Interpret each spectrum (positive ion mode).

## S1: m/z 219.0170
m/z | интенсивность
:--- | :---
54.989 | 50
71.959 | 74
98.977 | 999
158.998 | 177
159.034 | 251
Likely calcium adduct ion: CaC4H9N3O5+. Observed at 0.1 min.

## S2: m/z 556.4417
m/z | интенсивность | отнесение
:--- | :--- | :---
89.058 | 11 | 
133.091 | 28 | 
177.105 | 11 | 
371.215 | 115 | 
371.230 | 303 | C16H35O9+
371.258 | 16 | 
556.439 | 999 | C28H62NO9+ (precursor)
Tentatively Octaethylene glycol monododecyl ether, CCCCCCCCCCCCOCCOCCOCCOCCOCCOCCOCCOCCO or a related isomer (C28H58O9, [M+NH4]+). Observed at 0.1 min.
Chance of each structure for C28H58O9 [M+NH4]+: Octaethylene glycol monododecyl ether, CCCCCCCCCCCCOCCOCCOCCOCCOCCOCCOCCOCCO (31%); CCCCCCCCCCC(C)OCCOCCOCCOCCOCCOCCOCCOCCO (in silico) (4%); not listed (65%)

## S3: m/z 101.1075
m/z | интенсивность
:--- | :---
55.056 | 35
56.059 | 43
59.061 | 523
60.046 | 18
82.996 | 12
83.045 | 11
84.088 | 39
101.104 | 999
Losses from the precursor: C3H6 to 59.061. Fragments with one fitting formula: 59.061 C2H7N2+. Tentative formulas, best first: C5H13N2+ 0.10. Observed at 0.2 min.

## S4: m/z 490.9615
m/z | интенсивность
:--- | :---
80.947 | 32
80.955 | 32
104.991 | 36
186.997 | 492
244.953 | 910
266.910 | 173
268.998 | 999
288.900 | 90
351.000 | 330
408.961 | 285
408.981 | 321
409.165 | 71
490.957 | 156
Likely salt cluster ion: C10H15O10ClNa7+. Observed at 0.4 min.

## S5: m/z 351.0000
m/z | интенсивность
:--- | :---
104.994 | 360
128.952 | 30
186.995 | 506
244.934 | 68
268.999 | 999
Likely salt cluster ion: C8H12O8Na5+. Observed at 0.5 min.

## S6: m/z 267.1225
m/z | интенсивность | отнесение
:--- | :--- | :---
69.035 | 301 | C4H5O+
77.038 | 101 | C6H5+
81.033 | 69 | C5H5O+
93.069 | 249 | C7H9+
121.066 | 371 | C8H9O+
129.061 | 43 | 
147.064 | 178 | C6H11O4+
187.162 | 26 | 
207.154 | 220 | 
249.188 | 271 | 
250.152 | 181 | 
267.122 | 999 | C14H19O5+ (precursor)
Composition C14H19O5+; not identified further. A better scan would help confirm this. Observed at 0.6 min.

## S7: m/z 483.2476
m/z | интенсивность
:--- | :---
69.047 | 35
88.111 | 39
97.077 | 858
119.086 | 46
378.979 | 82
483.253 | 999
Fragments with one fitting formula: 119.086 C9H11+, 97.077 C5H9N2+. Observed at 0.6 min.

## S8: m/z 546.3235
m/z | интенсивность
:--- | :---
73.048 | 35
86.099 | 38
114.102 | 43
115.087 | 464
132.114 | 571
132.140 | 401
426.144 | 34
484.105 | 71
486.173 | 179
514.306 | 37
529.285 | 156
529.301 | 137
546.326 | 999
Losses from the precursor: NH3 to 529.301. Fragments with one fitting formula: 132.140 C7H18NO+, 132.114 C5H14N3O+, 115.087 C5H11N2O+. Observed at 0.7 min.

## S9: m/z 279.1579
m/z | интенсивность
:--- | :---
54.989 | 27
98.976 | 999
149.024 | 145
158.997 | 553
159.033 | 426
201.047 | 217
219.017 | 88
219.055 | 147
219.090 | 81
Likely calcium adduct ion: CaC10H27N2O4+. Observed at 0.9 min.

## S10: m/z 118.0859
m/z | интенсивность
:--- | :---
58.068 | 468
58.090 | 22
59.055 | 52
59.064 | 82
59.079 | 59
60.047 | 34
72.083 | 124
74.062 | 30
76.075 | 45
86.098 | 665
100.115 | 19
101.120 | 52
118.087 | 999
Composition C5H12NO2+; not identified further. Observed at 0.9 min.

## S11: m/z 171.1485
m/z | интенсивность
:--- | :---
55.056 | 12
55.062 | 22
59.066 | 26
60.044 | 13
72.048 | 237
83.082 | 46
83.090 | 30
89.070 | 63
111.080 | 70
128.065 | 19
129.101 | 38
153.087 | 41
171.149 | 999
Losses from the precursor: C3H6 to 129.101. Fragments with one fitting formula: 89.070 C3H9N2O+, 60.044 C2H6NO+. Observed at 1.0 min.

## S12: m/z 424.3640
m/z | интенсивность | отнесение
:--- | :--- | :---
89.060 | 152 | 
133.086 | 200 | 
151.094 | 28 | 
177.120 | 26 | 
214.015 | 28 | 
239.149 | 785 | C10H23O6+
325.283 | 35 | 
383.080 | 67 | 
407.341 | 285 | C22H47O6+
424.361 | 999 | C22H50NO6+ (precursor)
[M+NH4]+ of C22H46O6; probably Laureth-5, CCCCCCCCCCCCOCCOCCOCCOCCOCCO or a near isomer. Observed at 1.2 min.
Chance of each structure for C22H46O6 [M+NH4]+: Laureth-5, CCCCCCCCCCCCOCCOCCOCCOCCOCCO (22%); CCCCCCCCCCC(C)OCCOCCOCCOCCOCCO (17%); CCCCCCCCCC(CC)OCCOCCOCCOCCOCCO (9%); CCCCCCCC(CCCC)OCCOCCOCCOCCOCCO (4%); not listed (48%)

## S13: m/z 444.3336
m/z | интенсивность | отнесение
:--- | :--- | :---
89.061 | 58 | 
121.068 | 41 | 
130.935 | 85 | 
132.137 | 43 | 
133.086 | 29 | 
157.907 | 19 | 
161.096 | 16 | 
165.091 | 111 | C10H13O2+
175.923 | 148 | 
185.118 | 105 | C10H17O3+
203.108 | 35 | C13H15O2+
209.110 | 36 | 
217.967 | 73 | 
219.910 | 165 | 
233.186 | 114 | 
233.201 | 19 | 
235.964 | 38 | 
315.181 | 440 | C16H27O6+
320.967 | 67 | 
340.004 | 23 | 
383.988 | 49 | 
399.243 | 142 | 
399.264 | 149 | 
400.029 | 74 | 
427.197 | 26 | 
427.307 | 659 | C24H43O6+
427.380 | 51 | 
444.330 | 999 | C24H46NO6+ (precursor)
Tentatively CC(C)(C)CC(C)(C)c1ccc(OCCOCCOCCOCCOCCO)cc1 (C24H42O6, [M+NH4]+). A better scan would help confirm this. Observed at 1.3 min.
Chance of each structure for C24H42O6 [M+NH4]+: CC(C)(C)CC(C)(C)c1ccc(OCCOCCOCCOCCOCCO)cc1 (61%); not listed (39%)

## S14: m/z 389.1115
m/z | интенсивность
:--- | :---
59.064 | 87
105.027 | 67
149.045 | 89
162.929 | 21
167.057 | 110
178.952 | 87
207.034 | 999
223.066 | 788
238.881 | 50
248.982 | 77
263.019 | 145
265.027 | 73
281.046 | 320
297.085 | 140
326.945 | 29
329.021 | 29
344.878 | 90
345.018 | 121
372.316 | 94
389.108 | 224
Likely siloxane background ion. Observed at 1.3 min.

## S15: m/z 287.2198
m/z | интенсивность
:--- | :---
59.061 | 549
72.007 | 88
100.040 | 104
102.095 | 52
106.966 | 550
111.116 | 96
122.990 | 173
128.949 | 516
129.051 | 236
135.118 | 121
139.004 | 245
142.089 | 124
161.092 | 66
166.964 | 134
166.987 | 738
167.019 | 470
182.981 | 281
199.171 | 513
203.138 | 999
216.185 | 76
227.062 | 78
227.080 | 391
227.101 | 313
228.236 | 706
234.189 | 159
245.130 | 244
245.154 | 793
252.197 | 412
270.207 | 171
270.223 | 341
Fragments with one fitting formula: 111.116 C8H15+, 72.007 C2H2NO2+, 59.061 C2H7N2+. Observed at 1.6 min.

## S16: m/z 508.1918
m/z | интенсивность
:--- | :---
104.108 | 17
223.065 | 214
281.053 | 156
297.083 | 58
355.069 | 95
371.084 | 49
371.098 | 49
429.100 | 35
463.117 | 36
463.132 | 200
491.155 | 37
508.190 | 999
Losses from the precursor: C2H7N to 463.132. Fragments with one fitting formula: 104.108 C5H14NO+. Observed at 2.0 min.

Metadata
This injection: method: positive mode; material: lipid standards; run type: standard
Study: Metabolomics Workbench ST000674 - GNPS - Bmal1-ethanol based diet and liver injury
